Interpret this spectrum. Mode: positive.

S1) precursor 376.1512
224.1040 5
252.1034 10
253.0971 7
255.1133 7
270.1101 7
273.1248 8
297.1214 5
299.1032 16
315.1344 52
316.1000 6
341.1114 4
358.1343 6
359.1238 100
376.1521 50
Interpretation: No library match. Ranked ion formulas (unconfirmed): C18H22N3O6+ (79% of fragment height). The first would be C18H21N3O6 as [M+H]+. If C18H22N3O6+: main product ions: 359.1238 C18H19N2O6+, 315.1344 C17H19N2O4+, 299.1032 C16H15N2O4+, 273.1248 C15H17N2O3+, 270.1101 C11H16N3O5+, 255.1133 C15H15N2O2+, 253.0971 C15H13N2O2+, 252.1034 C16H14NO2+, 224.1040 C10H14N3O3+. Eluted at 0.3 min.

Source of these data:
Organism listed for the study: Homo sapiens/Rattus norvegicus
Method: QTOF positive mode
Data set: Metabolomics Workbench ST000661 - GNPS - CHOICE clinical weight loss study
